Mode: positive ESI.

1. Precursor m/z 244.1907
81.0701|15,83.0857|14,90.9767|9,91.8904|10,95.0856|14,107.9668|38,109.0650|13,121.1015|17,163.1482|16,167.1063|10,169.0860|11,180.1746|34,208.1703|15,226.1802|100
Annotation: Ion C13H26NO3+, likely [M+H]+ of C13H25NO3; structure open. Confidence 0.84. Retention 334 s.

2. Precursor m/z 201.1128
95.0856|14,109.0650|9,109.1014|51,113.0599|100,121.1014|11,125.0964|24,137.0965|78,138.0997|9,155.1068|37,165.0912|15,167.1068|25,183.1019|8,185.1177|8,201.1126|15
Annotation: Ion C10H17O4+, likely [M+H]+ of C10H16O4; structure open. Confidence 0.75. Retention 169 s.

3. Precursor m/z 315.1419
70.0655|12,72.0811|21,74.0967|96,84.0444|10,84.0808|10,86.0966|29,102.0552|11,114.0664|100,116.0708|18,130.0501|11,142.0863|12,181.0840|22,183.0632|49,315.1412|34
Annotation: By mass alone: 114.0664 C4H8N3O+, 86.0966 C5H12N+, 74.0967 C4H12N+. Often a marker: 86.0966 (leucine or isoleucine immonium); isomers are possible. Retention 133 s.

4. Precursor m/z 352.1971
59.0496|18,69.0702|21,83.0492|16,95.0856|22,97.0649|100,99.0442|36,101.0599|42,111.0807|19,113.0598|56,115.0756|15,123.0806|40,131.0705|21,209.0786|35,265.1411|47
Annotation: Ion C15H30NO8+, likely [M+NH4]+ of C15H26O8; structure open. Confidence 0.90. Retention 157 s.

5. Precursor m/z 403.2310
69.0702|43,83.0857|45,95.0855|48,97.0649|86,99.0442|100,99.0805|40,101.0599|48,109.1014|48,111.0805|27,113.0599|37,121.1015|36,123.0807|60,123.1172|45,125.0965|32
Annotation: By mass alone: 99.0442 C5H7O2+, 97.0649 C6H9O+, 95.0855 C7H11+. Retention 290 s.

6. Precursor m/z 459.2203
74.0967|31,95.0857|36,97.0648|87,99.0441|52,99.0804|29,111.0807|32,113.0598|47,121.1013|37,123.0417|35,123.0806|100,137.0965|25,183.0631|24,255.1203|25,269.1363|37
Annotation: By mass alone: 113.0598 C6H9O2+, 99.0441 C5H7O2+, 97.0648 C6H9O+. Retention 259 s.

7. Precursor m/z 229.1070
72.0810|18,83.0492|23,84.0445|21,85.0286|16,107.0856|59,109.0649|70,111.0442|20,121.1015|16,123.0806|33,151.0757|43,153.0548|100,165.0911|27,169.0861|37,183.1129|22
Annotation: Mass differences fit C2H4O2 to 169.0861, CH2O2 + H2O to 165.0911, C6H10O4 to 83.0492. By mass alone: 153.0548 C8H9O3+, 109.0649 C7H9O+, 107.0856 C8H11+. Retention 93 s.

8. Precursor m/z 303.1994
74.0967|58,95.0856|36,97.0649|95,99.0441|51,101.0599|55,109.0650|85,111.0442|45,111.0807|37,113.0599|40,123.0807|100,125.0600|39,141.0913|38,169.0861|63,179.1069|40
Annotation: By mass alone: 101.0599 C5H9O2+, 97.0649 C6H9O+, 74.0967 C4H12N+. Retention 173 s.

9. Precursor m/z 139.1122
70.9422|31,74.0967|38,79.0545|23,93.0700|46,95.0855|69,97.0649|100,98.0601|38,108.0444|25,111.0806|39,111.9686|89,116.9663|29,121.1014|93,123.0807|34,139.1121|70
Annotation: Mass differences fit C2H4 to 111.0806, C3H6 to 97.0649, C2H6O to 93.0700. By mass alone: 97.0649 C6H9O+, 95.0855 C7H11+, 93.0700 C7H9+. Retention 131 s.

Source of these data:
Source: Mus musculus
Acquired on: Q Exactive
Material: feces
Treatment: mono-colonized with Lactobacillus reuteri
Project: Mono-Colonized GF Reporter Mice
